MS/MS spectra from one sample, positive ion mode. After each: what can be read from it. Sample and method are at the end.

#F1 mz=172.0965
mz:55.054, i:41, ann:C4H7+ (loss of C4H7NO3) / mz:57.070, i:28, ann:C4H9+ (loss of C4H5NO3) / mz:67.054, i:13, ann:C5H7+ (loss of C3H7NO3) / mz:69.070, i:54, ann:C5H9+ (loss of C3H5NO3) / mz:71.086, i:13, ann:C5H11+ (loss of C3H3NO3) / mz:72.044, i:36, ann:C3H6NO+ (loss of C5H8O2) / mz:81.070, i:25, ann:C6H9+ (loss of C2H5NO3) / mz:83.085, i:44, ann:C6H11+ (loss of C2H3NO3) / mz:89.071, i:60 / mz:95.085, i:16, ann:C7H11+ (loss of CH3NO3) / mz:97.101, i:32, ann:C7H13+ (loss of CHNO3) / mz:102.018, i:19, ann:C3H4NO3+ (loss of C5H10) / mz:109.101, i:13 / mz:172.096, i:100, ann:precursor
Result: Likely formula C8H13NO3 ([M+H]+, ion C8H14NO3+). RT = 0.2 min

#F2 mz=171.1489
mz:55.054, i:40, ann:C4H7+ (loss of C5H12N2O) / mz:57.070, i:16, ann:C4H9+ (loss of C5H10N2O) / mz:69.070, i:50, ann:C5H9+ (loss of C4H10N2O) / mz:71.086, i:11, ann:C5H11+ (loss of C4H8N2O) / mz:72.044, i:35, ann:C3H6NO+ (loss of C6H13N) / mz:81.070, i:15, ann:C6H9+ (loss of C3H10N2O) / mz:83.085, i:44, ann:C6H11+ (loss of C3H8N2O) / mz:89.071, i:62, ann:C3H9N2O+ (loss of C6H10) / mz:93.070, i:9, ann:C7H9+ (loss of C2H10N2O) / mz:97.101, i:37, ann:C7H13+ (loss of C2H6N2O) / mz:102.019, i:10 / mz:107.085, i:13, ann:C8H11+ (loss of CH8N2O) / mz:125.096, i:13, ann:C8H13O+ (loss of CH6N2) / mz:171.149, i:100, ann:precursor
Result: Likely formula C9H18N2O ([M+H]+, ion C9H19N2O+). This scan alone may not settle the call. RT = 0.1 min.
Ranked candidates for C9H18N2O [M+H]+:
  3-Cyclohexyl-1,1-dimethylurea, CN(C)C(=O)NC1CCCCC1 36%
  not listed 64%

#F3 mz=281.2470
mz:69.070, i:69, ann:C5H9+ / mz:81.070, i:50, ann:C6H9+ / mz:83.085, i:73, ann:C6H11+ (loss of C12H22O2) / mz:90.976, i:76 / mz:95.085, i:48, ann:C7H11+ (loss of C11H22O2) / mz:97.101, i:60, ann:C7H13+ (loss of C11H20O2) / mz:109.101, i:37, ann:C8H13+ (loss of C10H20O2) / mz:111.117, i:28, ann:C8H15+ (loss of C10H18O2) / mz:123.116, i:25, ann:C9H15+ (loss of C9H18O2) / mz:235.122, i:100 / mz:245.226, i:46, ann:C18H29+ (loss of 2 H2O) / mz:253.880, i:31 / mz:257.875, i:30 / mz:263.237, i:33, ann:C18H31O+ (loss of H2O)
Result: The ion is C18H33O2+. RT = 0.2 min

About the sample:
Sample origin: Alternaria
Mass spectrometer: Q Exactive
Preparation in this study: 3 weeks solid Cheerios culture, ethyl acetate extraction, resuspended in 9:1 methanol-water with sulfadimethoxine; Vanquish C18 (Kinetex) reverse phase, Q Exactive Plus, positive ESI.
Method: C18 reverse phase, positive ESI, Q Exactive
Time: 3 weeks
Material: fungal culture extract
Extract: ethyl acetate
Dataset: Chemical and Genetic Fungal Diversity
Repository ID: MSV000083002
